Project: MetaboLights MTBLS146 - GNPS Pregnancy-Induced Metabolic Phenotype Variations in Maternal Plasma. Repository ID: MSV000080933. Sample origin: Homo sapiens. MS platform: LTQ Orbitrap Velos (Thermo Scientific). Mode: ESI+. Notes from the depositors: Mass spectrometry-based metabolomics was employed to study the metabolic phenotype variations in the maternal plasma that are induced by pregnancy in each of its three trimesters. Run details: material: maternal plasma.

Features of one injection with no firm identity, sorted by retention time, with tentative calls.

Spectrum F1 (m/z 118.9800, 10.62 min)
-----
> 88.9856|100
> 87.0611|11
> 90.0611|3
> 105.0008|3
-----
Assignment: Likely inorganic or metal-containing ion. A better scan would help confirm this. Estimated probability 0.78.

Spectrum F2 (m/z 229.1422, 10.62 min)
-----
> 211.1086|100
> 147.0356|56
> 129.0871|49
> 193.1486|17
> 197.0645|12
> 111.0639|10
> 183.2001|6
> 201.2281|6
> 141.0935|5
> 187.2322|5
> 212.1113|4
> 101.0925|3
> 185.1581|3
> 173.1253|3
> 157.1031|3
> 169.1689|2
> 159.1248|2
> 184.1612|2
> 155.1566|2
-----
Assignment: Tentative composition C12H21O4+. A better scan would help confirm this. Much of the strong signal is not assigned to this ion.

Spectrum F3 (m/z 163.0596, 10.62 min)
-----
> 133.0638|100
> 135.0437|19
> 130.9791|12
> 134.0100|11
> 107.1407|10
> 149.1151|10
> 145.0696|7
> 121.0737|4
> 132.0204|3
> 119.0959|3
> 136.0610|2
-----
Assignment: Tentative composition C6H11O5+. A better scan would help confirm this. Much of the strong signal is not assigned to this ion.

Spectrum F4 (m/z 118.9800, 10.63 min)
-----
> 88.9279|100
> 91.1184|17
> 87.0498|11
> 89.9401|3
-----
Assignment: Likely inorganic or metal-containing ion. A better scan would help confirm this. Estimated probability 0.78.

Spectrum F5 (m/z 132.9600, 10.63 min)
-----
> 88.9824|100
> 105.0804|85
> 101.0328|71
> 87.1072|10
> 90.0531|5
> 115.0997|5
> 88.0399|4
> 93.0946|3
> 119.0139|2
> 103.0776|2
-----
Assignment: Likely inorganic or metal-containing ion. A better scan would help confirm this. Estimated probability 0.78.

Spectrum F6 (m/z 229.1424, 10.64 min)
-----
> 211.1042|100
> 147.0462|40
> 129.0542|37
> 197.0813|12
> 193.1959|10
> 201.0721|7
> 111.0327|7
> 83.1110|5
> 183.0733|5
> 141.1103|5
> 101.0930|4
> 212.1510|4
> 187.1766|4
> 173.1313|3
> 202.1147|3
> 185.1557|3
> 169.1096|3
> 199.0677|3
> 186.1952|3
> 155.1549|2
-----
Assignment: Tentative composition C12H21O4+. A better scan would help confirm this. Much of the strong signal is not assigned to this ion.

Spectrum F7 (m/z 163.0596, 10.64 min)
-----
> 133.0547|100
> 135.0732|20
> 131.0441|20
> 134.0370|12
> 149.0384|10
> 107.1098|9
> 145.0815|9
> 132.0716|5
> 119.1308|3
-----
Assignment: Tentative composition C6H11O5+. A better scan would help confirm this. Much of the strong signal is not assigned to this ion.

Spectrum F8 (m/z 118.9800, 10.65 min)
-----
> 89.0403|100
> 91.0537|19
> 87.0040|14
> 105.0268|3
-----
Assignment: Likely inorganic or metal-containing ion. A better scan would help confirm this. Estimated probability 0.78.
